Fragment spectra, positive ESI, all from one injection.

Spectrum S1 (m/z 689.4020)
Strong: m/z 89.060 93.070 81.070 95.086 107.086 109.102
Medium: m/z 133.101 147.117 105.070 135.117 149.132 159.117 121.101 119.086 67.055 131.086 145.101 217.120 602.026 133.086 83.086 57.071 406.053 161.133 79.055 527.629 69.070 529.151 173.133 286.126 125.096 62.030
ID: Low-mass fragments fit 173.133 C13H17+, 161.133 C12H17+, 159.117 C12H15+, 149.132 C11H17+, 145.101 C11H13+, 131.086 C10H11+, 119.086 C9H11+, 109.102 C8H13+, 107.086 C8H11+, 105.070 C8H9+, 95.086 C7H11+, 93.070 C7H9+, 89.060 C4H9O2+, 83.086 C6H11+, 81.070 C6H9+, 79.055 C6H7+, 69.070 C5H9+, 67.055 C5H7+, 57.071 C4H9+. Often a marker: 89.060 (polyethylene glycol unit); isomers are possible. Retention time: 8.6 min.

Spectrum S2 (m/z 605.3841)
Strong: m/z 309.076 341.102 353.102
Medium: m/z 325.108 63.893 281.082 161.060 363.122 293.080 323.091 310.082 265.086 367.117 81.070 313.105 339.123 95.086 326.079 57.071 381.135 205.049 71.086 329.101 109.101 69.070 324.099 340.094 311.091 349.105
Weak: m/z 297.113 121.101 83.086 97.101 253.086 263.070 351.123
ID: Low-mass fragments fit 109.101 C8H13+, 97.101 C7H13+, 95.086 C7H11+, 83.086 C6H11+, 81.070 C6H9+, 71.086 C5H11+, 69.070 C5H9+, 57.071 C4H9+. Retention time: 8.7 min.

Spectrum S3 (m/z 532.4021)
Strong: m/z 377.323 159.117 69.071 95.086 81.071 157.102
Medium: m/z 107.086 67.055 195.066 109.102 57.071 83.086 93.071 119.086 105.071 89.061 173.133 121.102 135.117 185.133 149.133 177.056 251.181 123.118 163.039 107.050 253.196
Weak: m/z 145.028 445.272 378.326 455.295 160.829 91.055 121.988 95.081
ID: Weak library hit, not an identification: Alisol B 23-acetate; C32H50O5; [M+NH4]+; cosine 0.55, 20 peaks. Low-mass fragments fit 173.133 C13H17+, 159.117 C12H15+, 157.102 C12H13+, 149.133 C11H17+, 123.118 C9H15+, 119.086 C9H11+, 109.102 C8H13+, 107.086 C8H11+, 107.050 C7H7O+, 105.071 C8H9+, 95.086 C7H11+, 93.071 C7H9+, 91.055 C7H7+, 89.061 C4H9O2+, 83.086 C6H11+, 81.071 C6H9+, 69.071 C5H9+, 67.055 C5H7+, 57.071 C4H9+. Retention time: 8.7 min.

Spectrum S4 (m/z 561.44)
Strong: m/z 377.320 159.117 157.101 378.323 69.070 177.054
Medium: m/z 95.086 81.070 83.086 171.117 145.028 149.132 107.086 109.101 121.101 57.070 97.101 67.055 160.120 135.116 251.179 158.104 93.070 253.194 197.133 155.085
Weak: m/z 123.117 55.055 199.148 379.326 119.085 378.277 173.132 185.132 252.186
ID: Low-mass fragments fit 171.117 C13H15+, 159.117 C12H15+, 157.101 C12H13+, 149.132 C11H17+, 123.117 C9H15+, 109.101 C8H13+, 107.086 C8H11+, 97.101 C7H13+, 95.086 C7H11+, 93.070 C7H9+, 83.086 C6H11+, 81.070 C6H9+, 69.070 C5H9+, 67.055 C5H7+, 57.070 C4H9+, 55.055 C4H7+. Retention time: 8.8 min.

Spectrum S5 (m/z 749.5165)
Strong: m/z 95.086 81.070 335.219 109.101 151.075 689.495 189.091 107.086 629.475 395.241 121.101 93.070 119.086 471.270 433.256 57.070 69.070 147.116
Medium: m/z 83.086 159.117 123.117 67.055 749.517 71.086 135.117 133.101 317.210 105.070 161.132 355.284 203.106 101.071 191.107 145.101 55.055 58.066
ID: Low-mass fragments fit 161.132 C12H17+, 159.117 C12H15+, 145.101 C11H13+, 123.117 C9H15+, 119.086 C9H11+, 109.101 C8H13+, 107.086 C8H11+, 105.070 C8H9+, 101.071 C4H9N2O+, 95.086 C7H11+, 93.070 C7H9+, 83.086 C6H11+, 81.070 C6H9+, 71.086 C5H11+, 69.070 C5H9+, 67.055 C5H7+, 58.066 C3H8N+, 57.070 C4H9+, 55.055 C4H7+. Retention time: 8.8 min.

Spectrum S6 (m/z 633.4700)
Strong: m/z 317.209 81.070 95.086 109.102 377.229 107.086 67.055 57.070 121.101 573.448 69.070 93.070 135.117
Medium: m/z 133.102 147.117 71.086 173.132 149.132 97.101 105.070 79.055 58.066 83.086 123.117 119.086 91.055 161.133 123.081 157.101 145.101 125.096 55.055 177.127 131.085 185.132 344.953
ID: Low-mass fragments fit 161.133 C12H17+, 157.101 C12H13+, 149.132 C11H17+, 145.101 C11H13+, 131.085 C10H11+, 123.117 C9H15+, 123.081 C8H11O+, 119.086 C9H11+, 109.102 C8H13+, 107.086 C8H11+, 105.070 C8H9+, 97.101 C7H13+, 95.086 C7H11+, 93.070 C7H9+, 91.055 C7H7+, 83.086 C6H11+, 81.070 C6H9+, 79.055 C6H7+, 71.086 C5H11+, 69.070 C5H9+, 67.055 C5H7+, 58.066 C3H8N+, 57.070 C4H9+, 55.055 C4H7+. Retention time: 8.8 min.

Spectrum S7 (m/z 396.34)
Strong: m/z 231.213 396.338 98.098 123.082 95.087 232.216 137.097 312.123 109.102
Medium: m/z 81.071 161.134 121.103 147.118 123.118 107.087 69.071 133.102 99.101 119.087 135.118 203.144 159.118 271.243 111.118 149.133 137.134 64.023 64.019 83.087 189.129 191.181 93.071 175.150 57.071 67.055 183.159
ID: Low-mass fragments fit 149.133 C11H17+, 137.097 C9H13O+, 64.019 C4H2N+. Retention time: 8.8 min.

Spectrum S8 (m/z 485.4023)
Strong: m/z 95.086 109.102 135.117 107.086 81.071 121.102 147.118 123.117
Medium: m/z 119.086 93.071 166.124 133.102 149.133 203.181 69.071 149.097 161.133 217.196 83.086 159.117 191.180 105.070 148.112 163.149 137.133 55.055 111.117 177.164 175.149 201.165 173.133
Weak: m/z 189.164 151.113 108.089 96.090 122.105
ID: Low-mass fragments fit 173.133 C13H17+, 166.124 C10H16NO+, 163.149 C12H19+, 161.133 C12H17+, 159.117 C12H15+, 151.113 C10H15O+, 149.133 C11H17+, 149.097 C10H13O+, 148.112 C10H14N+, 137.133 C10H17+, 123.117 C9H15+, 119.086 C9H11+, 111.117 C8H15+, 109.102 C8H13+, 107.086 C8H11+, 105.070 C8H9+, 95.086 C7H11+, 93.071 C7H9+, 83.086 C6H11+, 81.071 C6H9+, 69.071 C5H9+, 55.055 C4H7+. Retention time: 8.8 min.

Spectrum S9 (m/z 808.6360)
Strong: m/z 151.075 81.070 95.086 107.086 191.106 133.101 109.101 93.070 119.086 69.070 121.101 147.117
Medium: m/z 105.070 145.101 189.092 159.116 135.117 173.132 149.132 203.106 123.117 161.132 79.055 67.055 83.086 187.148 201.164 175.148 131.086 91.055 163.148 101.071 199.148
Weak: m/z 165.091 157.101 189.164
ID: Low-mass fragments fit 173.132 C13H17+, 163.148 C12H19+, 161.132 C12H17+, 159.116 C12H15+, 157.101 C12H13+, 149.132 C11H17+, 145.101 C11H13+, 131.086 C10H11+, 123.117 C9H15+, 119.086 C9H11+, 109.101 C8H13+, 107.086 C8H11+, 105.070 C8H9+, 101.071 C4H9N2O+, 95.086 C7H11+, 93.070 C7H9+, 91.055 C7H7+, 83.086 C6H11+, 81.070 C6H9+, 79.055 C6H7+, 69.070 C5H9+, 67.055 C5H7+. Retention time: 9.1 min.

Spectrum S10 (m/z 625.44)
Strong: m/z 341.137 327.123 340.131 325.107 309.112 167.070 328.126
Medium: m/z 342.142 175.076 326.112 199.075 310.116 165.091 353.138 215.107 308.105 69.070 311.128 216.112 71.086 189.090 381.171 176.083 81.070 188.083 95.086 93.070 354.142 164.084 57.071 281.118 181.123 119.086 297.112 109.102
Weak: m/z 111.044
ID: Low-mass fragments fit 119.086 C9H11+, 109.102 C8H13+, 95.086 C7H11+, 93.070 C7H9+, 81.070 C6H9+, 71.086 C5H11+, 69.070 C5H9+, 57.071 C4H9+. Retention time: 9.1 min.

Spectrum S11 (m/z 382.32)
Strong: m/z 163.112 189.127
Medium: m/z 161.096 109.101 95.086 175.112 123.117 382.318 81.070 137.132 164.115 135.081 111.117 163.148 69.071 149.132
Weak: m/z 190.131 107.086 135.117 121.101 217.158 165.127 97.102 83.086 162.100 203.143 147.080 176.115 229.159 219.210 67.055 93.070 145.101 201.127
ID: Low-mass fragments fit 163.148 C12H19+, 149.132 C11H17+, 137.132 C10H17+, 123.117 C9H15+, 111.117 C8H15+, 109.101 C8H13+, 107.086 C8H11+, 97.102 C7H13+, 95.086 C7H11+, 81.070 C6H9+, 69.071 C5H9+. Retention time: 9.7 min.

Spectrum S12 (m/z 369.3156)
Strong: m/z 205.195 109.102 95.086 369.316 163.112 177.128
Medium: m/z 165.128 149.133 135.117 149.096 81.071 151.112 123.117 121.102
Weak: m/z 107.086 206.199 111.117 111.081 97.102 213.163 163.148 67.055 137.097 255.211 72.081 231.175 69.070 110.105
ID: Low-mass fragments fit 149.133 C11H17+, 123.117 C9H15+, 111.117 C8H15+, 111.081 C7H11O+, 109.102 C8H13+, 107.086 C8H11+, 95.086 C7H11+, 81.071 C6H9+. Retention time: 10.0 min.

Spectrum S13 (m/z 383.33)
Strong: m/z 383.331
Medium: m/z 369.315 109.102 95.086 205.195
Weak: m/z 163.112 81.070 149.133 123.117 165.128 135.117 147.117 161.132 137.133 164.115 111.117 69.070 121.101 107.086 119.086 163.148 177.128 151.112 97.102 133.102 67.055 137.096 161.096 93.070 190.131 159.117 57.070 105.070 175.148 203.181 83.086
ID: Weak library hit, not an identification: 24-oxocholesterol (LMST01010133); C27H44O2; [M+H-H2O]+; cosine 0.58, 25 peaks. Low-mass fragments fit 163.148 C12H19+, 161.132 C12H17+, 159.117 C12H15+, 149.133 C11H17+, 137.133 C10H17+, 123.117 C9H15+, 119.086 C9H11+, 111.117 C8H15+, 109.102 C8H13+, 107.086 C8H11+, 105.070 C8H9+, 97.102 C7H13+, 95.086 C7H11+, 93.070 C7H9+, 83.086 C6H11+, 81.070 C6H9+, 69.070 C5H9+, 67.055 C5H7+, 57.070 C4H9+. Retention time: 10.0 min.

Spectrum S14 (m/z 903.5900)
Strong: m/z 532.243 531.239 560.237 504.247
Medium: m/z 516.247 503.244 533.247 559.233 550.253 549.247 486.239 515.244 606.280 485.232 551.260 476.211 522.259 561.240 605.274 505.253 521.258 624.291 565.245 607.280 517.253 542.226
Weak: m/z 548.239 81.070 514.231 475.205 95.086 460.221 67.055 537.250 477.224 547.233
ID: Low-mass fragments fit 95.086 C7H11+, 81.070 C6H9+, 67.055 C5H7+. Retention time: 10.0 min.

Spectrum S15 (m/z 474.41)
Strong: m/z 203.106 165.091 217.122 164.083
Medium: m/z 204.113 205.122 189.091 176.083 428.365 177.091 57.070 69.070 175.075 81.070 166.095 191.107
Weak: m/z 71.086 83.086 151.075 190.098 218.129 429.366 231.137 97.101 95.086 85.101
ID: Low-mass fragments fit 97.101 C7H13+, 83.086 C6H11+, 81.070 C6H9+, 71.086 C5H11+, 69.070 C5H9+, 57.070 C4H9+. Retention time: 10.1 min.

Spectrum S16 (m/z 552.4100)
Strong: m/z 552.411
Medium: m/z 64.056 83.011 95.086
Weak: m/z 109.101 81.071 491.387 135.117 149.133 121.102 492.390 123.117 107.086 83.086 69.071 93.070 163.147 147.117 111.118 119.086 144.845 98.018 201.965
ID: Low-mass fragments fit 149.133 C11H17+, 123.117 C9H15+, 119.086 C9H11+, 111.118 C8H15+, 109.101 C8H13+, 107.086 C8H11+, 95.086 C7H11+, 93.070 C7H9+, 83.086 C6H11+, 81.071 C6H9+, 69.071 C5H9+. Retention time: 10.2 min.

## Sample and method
Organism: Euphorbiaceae
Acquired on: Q-Exactive Plus
Preparation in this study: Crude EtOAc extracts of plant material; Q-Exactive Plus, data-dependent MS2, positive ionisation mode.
Setting: New Caledonia
Extract: ethyl acetate
Material: plant crude extract
Method: Q-Exactive Plus, ddMS2, positive mode
Project: New Caledonian Euphorbiaceae part1
Tags: euphorbiaceae, new-caledonia
